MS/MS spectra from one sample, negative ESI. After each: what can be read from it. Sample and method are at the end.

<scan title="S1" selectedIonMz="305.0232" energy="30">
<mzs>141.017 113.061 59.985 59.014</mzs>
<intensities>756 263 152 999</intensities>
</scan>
Probably not a sample metabolite as such: salt cluster ion, C8H12O8Na3-. The spectrum may be mixed. Retention 6.5 min.

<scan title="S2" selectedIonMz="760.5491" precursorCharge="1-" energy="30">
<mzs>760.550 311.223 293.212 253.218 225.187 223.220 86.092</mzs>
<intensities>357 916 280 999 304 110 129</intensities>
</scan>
Fragments: 311.223 C18H31O4-, 293.212 C18H29O3-, 253.218 C16H29O2-, 225.187 C14H25O2-. Tentatively the lipid PE O-36:2;O2 (C41H80NO9P, [M-H]-). Retention 7.0 min.

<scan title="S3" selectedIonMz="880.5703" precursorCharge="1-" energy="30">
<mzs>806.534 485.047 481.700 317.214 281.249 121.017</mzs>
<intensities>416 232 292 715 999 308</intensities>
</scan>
Main product ions: 806.534 C45H77NO9P-, 281.249 C18H33O2-. Ion C48H83NO11P-, likely [M+CH3COO]- of C46H80NO9P; structure open. Retention 6.8 min.

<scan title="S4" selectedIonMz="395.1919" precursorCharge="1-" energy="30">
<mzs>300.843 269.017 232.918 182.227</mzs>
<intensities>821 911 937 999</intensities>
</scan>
Ion formula probably C17H31O10-. This ion alone may not settle the call. Much of the strong signal is not assigned to this ion. The spectrum may be mixed. Retention 6.9 min.

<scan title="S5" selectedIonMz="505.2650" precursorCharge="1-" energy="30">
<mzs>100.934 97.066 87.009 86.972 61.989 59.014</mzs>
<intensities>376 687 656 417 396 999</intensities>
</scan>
Ion formula probably C24H41O11-. This ion alone may not settle the call. The spectrum may be mixed. Retention 6.9 min.

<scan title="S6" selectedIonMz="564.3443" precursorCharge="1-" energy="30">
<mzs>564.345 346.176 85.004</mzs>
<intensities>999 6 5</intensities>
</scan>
Peaks explained: 346.176 C18H24N3O4-, 85.004 C2HN2O2-. Ion formula probably C33H46N3O5-. Likely class: Benzene and substituted derivatives. Retention 6.8 min.

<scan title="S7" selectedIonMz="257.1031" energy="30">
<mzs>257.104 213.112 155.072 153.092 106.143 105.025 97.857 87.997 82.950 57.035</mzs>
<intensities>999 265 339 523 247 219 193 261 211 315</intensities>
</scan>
The ion is C12H17O6-. This scan alone may not settle the call. The spectrum may be mixed. Retention 6.5 min.

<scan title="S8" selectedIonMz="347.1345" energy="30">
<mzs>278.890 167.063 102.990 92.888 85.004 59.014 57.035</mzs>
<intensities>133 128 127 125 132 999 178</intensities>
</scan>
Assigned ions: 59.014 C2H3O2-, 57.035 C3H5O-. Ion formula probably C15H23O9-. The spectrum may be mixed. Retention 6.8 min.

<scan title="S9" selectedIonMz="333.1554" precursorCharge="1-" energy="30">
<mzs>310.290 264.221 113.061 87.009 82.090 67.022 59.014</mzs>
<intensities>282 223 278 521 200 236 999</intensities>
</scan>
Main product ions: 113.061 C6H9O2-, 87.009 C3H3O3-, 59.014 C2H3O2-. Ion formula probably C15H25O8-. Retention 6.9 min.

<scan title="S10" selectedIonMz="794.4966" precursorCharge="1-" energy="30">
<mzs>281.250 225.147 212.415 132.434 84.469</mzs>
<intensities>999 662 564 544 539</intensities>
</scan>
Ion formula probably C43H73NO10P-. This scan alone may not settle the call. Much of the strong signal is not assigned to this ion. Retention 6.9 min.

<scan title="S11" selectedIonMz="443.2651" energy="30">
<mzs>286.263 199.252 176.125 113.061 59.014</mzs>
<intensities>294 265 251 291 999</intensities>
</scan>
Ion formula probably C23H39O8-. This scan alone may not settle the call. The spectrum may be mixed. Retention 6.6 min.

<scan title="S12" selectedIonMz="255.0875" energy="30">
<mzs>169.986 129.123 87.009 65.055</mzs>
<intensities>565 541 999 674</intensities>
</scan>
Ion formula probably C12H15O6-. The spectrum may be mixed. Retention 6.6 min.

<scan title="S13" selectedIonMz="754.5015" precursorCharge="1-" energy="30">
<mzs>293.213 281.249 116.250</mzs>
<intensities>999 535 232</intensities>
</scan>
Ion formula probably C41H73NO9P-. This ion alone may not settle the call. Retention 6.5 min.

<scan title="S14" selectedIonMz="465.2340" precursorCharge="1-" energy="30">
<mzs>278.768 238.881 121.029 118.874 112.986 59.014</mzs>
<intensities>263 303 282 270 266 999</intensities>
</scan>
Ion formula probably C21H37O11-. This ion alone may not settle the call. The spectrum may be mixed. Retention 7.0 min.

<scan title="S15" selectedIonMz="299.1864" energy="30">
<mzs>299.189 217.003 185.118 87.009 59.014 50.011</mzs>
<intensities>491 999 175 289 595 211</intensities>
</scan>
Ion formula probably C16H27O5-. This scan alone may not settle the call. The spectrum may be mixed. Retention 6.8 min.

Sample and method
Species: Caenorhabditis elegans
MS platform: Thermo Orbitrap ID-X Tribrid
Method: negative mode lipidomics, C18
Time: day 1 adult
Material: whole worms (day 1 adults)
Medium: NGM plates with OP50, 51 mM NaCl
Genotype: osm-8(dr170) mutant
Run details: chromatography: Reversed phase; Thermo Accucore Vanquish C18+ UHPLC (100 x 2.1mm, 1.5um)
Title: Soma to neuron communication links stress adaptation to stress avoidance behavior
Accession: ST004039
